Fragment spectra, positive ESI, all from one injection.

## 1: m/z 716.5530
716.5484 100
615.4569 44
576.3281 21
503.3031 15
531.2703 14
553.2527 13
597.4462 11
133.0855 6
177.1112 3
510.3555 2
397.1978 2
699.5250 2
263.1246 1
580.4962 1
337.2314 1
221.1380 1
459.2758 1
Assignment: Best ion formula, uncertain: C36H78NO12+. This scan alone may not settle the call. It comes off at 2.2 min.

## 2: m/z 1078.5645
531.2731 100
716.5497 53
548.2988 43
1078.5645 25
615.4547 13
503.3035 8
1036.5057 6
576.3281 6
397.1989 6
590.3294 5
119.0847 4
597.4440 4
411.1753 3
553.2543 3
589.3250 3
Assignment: Best ion formula, uncertain: C66H80NO12+. This ion alone may not settle the call. Much of the strong signal is not assigned to this ion. It comes off at 2.2 min.

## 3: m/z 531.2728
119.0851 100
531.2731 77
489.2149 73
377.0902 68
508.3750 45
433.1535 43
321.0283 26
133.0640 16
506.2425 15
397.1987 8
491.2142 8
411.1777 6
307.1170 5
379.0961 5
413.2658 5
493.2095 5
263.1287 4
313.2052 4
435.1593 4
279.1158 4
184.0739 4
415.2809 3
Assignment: Best ion formula, uncertain: C33H39O6+. This ion alone may not settle the call. Much of the strong signal is not assigned to this ion. It comes off at 2.2 min.

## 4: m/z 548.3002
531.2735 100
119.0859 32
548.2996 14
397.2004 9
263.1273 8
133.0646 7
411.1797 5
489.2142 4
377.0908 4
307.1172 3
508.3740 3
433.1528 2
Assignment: Likely formula C33H38O6 ([M+NH4]+, ion C33H42NO6+). It comes off at 2.3 min.
Fragment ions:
- 548.2996: C33H42NO6+ precursor
- 531.2735: C33H39O6+ loss of NH3
- 411.1797: C24H27O6+
- 397.2004: C24H29O5+
- 263.1273: C15H19O4+
- 133.0646: C9H9O+
- 119.0859: C9H11+

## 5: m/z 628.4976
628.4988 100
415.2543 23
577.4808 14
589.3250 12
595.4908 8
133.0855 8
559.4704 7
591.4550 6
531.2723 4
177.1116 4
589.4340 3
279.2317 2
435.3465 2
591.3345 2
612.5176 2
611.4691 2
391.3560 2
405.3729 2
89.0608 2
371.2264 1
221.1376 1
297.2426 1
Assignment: Best ion formula, uncertain: C32H70NO10+. It comes off at 2.3 min.

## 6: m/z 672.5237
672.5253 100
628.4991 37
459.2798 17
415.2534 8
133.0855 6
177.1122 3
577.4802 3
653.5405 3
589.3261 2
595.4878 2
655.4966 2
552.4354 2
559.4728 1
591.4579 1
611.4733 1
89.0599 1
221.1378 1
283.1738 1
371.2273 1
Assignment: Best ion formula, uncertain: C34H74NO11+. It comes off at 2.3 min.

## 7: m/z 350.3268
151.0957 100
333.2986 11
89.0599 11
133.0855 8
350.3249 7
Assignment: Tentatively 2-[2-(2-tridecoxyethoxy)ethoxy]ethanol, CCCCCCCCCCCCCOCCOCCOCCO or a related isomer (C19H40O4, [M+NH4]+). It comes off at 2.3 min.
Candidates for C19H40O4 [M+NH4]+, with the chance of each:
- 2-[2-(2-tridecoxyethoxy)ethoxy]ethanol, CCCCCCCCCCCCCOCCOCCOCCO, p=0.51
- something else, p=0.49
Fragment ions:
- 350.3249: C19H44NO4+ precursor
- 333.2986: C19H41O4+ loss of NH3
- 151.0957: C6H15O4+

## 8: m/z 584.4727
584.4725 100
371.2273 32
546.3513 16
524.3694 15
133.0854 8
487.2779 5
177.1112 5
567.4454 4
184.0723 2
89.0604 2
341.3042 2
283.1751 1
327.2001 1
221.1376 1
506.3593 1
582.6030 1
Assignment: Tentatively CCCCCCCCCCCCCCOCCOCCOCCOCCOCCOCCOCCOCCO or a related isomer (C30H62O9, [M+NH4]+). Likely class: Organooxygen compounds. It comes off at 2.3 min.
Candidates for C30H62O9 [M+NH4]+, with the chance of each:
- CCCCCCCCCCCCCCOCCOCCOCCOCCOCCOCCOCCOCCO, p=0.42
- CCCCCCCCCCCCC(C)OCCOCCOCCOCCOCCOCCOCCOCCO (in silico), p=0.05
- something else, p=0.53
Fragment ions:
- 584.4725: C30H66NO9+ precursor
- 567.4454: C30H63O9+ loss of NH3
- 371.2273: C16H35O9+
- 327.2001: C14H31O8+
- 283.1751: C12H27O7+
- 177.1112: C8H17O4+
- 133.0854: C6H13O3+
- 89.0604: C4H9O2+

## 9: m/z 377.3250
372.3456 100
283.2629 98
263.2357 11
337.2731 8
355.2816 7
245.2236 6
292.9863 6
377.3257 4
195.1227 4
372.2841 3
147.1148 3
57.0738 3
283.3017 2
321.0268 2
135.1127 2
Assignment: Likely formula C21H44O5 ([M+H]+, ion C21H45O5+). Likely class: Organooxygen compounds. This scan alone may not settle the call. It comes off at 2.3 min.
Candidates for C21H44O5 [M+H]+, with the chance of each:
- 2-[2-[2-(2-tridecoxyethoxy)ethoxy]ethoxy]ethanol, CCCCCCCCCCCCCOCCOCCOCCOCCO, p=0.36
- 2-[2-[2-[2-(11-methyldodecoxy)ethoxy]ethoxy]ethoxy]ethanol, CC(C)CCCCCCCCCCOCCOCCOCCOCCO, p=0.05
- something else, p=0.59
Fragment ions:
- 377.3257: C21H45O5+ precursor
- 283.2629: C18H35O2+ loss of C3H10O3
- 263.2357: C18H31O+

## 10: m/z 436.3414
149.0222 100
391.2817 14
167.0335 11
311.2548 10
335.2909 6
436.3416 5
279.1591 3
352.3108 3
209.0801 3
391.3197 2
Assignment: Likely formula C26H42O4 ([M+NH4]+, ion C26H46NO4+). This scan alone may not settle the call. It comes off at 2.4 min.
Fragment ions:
- 436.3416: C26H46NO4+ precursor
- 391.2817: C24H39O4+ loss of C2H7N
- 167.0335: C8H7O4+
- 149.0222: C8H5O3+

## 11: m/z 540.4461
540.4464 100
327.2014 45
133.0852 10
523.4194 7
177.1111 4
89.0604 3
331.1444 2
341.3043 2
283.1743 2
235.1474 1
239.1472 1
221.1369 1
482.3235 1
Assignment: Likely formula C28H58O8 ([M+NH4]+, ion C28H62NO8+). It comes off at 2.4 min.
Candidates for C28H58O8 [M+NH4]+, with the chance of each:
- CCCCCCCCCCCCCCOCCOCCOCCOCCOCCOCCOCCO, p=0.26
- CCCCCCCCCCCCC(C)OCCOCCOCCOCCOCCOCCOCCO (in silico), p=0.06
- something else, p=0.68
Fragment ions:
- 540.4464: C28H62NO8+ precursor
- 523.4194: C28H59O8+ loss of NH3
- 327.2014: C14H31O8+

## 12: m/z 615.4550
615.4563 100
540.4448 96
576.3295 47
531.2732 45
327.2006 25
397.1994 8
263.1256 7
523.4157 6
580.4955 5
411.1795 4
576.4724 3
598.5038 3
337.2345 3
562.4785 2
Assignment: Best ion formula, uncertain: C36H64NaO6+. This ion alone may not settle the call. Much of the strong signal is not assigned to this ion. It comes off at 2.4 min.

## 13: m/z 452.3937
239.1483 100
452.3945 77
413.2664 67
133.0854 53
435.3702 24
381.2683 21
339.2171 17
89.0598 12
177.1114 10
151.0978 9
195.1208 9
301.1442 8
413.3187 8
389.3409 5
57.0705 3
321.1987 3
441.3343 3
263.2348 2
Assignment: Likely formula C24H50O6 ([M+NH4]+, ion C24H54NO6+). This scan alone may not settle the call. It comes off at 2.5 min.
Candidates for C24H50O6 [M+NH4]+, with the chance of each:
- CCCCCCCCCCCCCCOCCOCCOCCOCCOCCO, p=0.35
- something else, p=0.65
Fragment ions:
- 452.3945: C24H54NO6+ precursor
- 435.3702: C24H51O6+ loss of NH3
- 239.1483: C10H23O6+

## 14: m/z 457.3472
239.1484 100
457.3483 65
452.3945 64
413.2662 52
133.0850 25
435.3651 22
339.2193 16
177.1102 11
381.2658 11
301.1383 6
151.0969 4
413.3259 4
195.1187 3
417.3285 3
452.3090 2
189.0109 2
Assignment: Likely formula C24H50O6 ([M+Na]+, ion C24H50NaO6+). It comes off at 2.5 min.

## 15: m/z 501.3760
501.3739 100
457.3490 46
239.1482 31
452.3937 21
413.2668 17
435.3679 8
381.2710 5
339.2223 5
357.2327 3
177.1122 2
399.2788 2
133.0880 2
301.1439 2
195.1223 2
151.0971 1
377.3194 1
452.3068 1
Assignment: Tentatively 3,6,9,12,15,18-Hexaoxadotriacontan-1-ol, CCCCCCCCCCCCCCOCCOCCOCCOCCOCCOCCO or a related isomer (C26H54O7, [M+Na]+). This scan alone may not settle the call. It comes off at 2.5 min.
Candidates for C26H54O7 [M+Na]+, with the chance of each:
- 3,6,9,12,15,18-Hexaoxadotriacontan-1-ol, CCCCCCCCCCCCCCOCCOCCOCCOCCOCCOCCO, p=0.53
- something else, p=0.47
Fragment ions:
- 501.3739: C26H54NaO7+ precursor
- 435.3679: C24H51O6+ loss of C2H3NaO
- 239.1482: C10H23O6+

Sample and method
Species: Homo sapiens
Study design: Human plasma lipidomics after dietary interventions: a saturated versus monounsaturated fat diet for 4 weeks, or overfeeding for 2 weeks. Runs are mostly individual plasma samples plus reference pooled samples.
Material: plasma
Study: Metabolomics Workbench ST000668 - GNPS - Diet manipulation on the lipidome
